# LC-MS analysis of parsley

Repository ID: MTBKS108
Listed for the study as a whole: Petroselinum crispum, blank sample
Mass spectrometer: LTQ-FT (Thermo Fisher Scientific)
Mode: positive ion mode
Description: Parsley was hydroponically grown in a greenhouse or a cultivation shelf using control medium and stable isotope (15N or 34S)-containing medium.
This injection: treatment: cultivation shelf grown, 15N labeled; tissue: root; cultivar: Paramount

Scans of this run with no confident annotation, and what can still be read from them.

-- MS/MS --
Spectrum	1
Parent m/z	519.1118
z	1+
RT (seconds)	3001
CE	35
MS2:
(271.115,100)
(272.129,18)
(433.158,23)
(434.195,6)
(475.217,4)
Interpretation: Best ion formula, uncertain: C24H23O13+. This scan alone may not settle the call. Much of the strong signal is not assigned to this ion.

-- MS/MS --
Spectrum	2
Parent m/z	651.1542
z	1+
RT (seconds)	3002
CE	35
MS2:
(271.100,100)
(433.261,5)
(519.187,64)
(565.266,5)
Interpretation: Ion formula C29H31O17+; adduct and structure open. This scan alone may not settle the call.

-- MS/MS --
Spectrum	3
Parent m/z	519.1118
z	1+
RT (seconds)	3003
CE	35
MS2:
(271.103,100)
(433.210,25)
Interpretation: Best ion formula, uncertain: C24H23O13+. This scan alone may not settle the call.

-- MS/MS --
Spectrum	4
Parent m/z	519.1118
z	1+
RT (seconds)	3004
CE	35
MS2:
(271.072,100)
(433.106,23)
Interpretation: Best ion formula, uncertain: C24H23O13+. This scan alone may not settle the call. Much of the strong signal is not assigned to this ion.

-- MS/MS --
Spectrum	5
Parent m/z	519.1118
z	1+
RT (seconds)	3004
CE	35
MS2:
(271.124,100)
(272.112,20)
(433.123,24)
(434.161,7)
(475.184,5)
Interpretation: Best ion formula, uncertain: C24H23O13+. This scan alone may not settle the call. Much of the strong signal is not assigned to this ion.

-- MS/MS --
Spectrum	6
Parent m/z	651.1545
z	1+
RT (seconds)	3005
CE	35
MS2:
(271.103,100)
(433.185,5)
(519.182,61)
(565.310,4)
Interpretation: Ion formula C29H31O17+; adduct and structure open. This scan alone may not settle the call.
Fragment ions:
  271.103 = C9H19O9+

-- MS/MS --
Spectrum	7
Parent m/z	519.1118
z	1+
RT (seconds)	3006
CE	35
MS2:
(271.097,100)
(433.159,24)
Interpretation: [M+H]+ of C24H22O13; a weak lead is O=C(O)CC(=O)OCC1OC(Oc2cc(O)c3c(=O)cc(-c4ccc(O)cc4)oc3c2)C(O)C(O)C1O or something close to it. This scan alone may not settle the call.
Possible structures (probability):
  10% Pelargonidin 3-O-(6-O-malonyl-glucoside), O=C(O)CC(=O)OCC1OC(Oc2cc3c(O)cc(O)cc3[o+]c2-c2ccc(O)cc2)C(O)C(O)C1O as [M]+
  4% O=C(O)CC(=O)OCC1OC(Oc2cc(O)c3c(=O)cc(-c4ccc(O)cc4)oc3c2)C(O)C(O)C1O as [M+H]+
  86% none of these
Fragment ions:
  271.097 = C16H15O4+

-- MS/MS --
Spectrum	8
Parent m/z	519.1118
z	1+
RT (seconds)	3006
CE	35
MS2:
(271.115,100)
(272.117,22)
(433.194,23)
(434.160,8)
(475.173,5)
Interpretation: Best ion formula, uncertain: C24H23O13+. This scan alone may not settle the call.

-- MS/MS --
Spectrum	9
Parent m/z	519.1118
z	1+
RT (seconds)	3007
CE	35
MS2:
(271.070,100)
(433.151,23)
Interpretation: Best ion formula, uncertain: C24H23O13+. This scan alone may not settle the call. Much of the strong signal is not assigned to this ion.

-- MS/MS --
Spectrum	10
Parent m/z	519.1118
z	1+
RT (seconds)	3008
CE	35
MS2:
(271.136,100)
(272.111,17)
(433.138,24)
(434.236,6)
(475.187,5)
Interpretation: Best ion formula, uncertain: C24H23O13+. This scan alone may not settle the call. Much of the strong signal is not assigned to this ion.

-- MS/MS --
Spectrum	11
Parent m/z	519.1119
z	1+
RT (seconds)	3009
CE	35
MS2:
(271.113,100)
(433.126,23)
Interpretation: Best ion formula, uncertain: C24H23O13+. This scan alone may not settle the call.

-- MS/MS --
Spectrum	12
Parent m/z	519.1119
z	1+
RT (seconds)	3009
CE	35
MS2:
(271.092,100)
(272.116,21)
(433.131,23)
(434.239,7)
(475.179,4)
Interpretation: Best ion formula, uncertain: C24H23O13+. This scan alone may not settle the call. Much of the strong signal is not assigned to this ion.

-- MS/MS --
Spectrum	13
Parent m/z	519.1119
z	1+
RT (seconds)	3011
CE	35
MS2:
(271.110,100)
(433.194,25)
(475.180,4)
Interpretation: Best ion formula, uncertain: C24H23O13+. This scan alone may not settle the call.

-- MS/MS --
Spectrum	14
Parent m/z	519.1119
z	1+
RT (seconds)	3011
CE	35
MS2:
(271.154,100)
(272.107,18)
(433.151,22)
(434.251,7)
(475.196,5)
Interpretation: Best ion formula, uncertain: C24H23O13+. This scan alone may not settle the call.

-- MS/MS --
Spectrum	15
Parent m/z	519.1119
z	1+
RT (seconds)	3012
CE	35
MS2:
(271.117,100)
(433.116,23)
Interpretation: Best ion formula, uncertain: C24H23O13+. This scan alone may not settle the call.
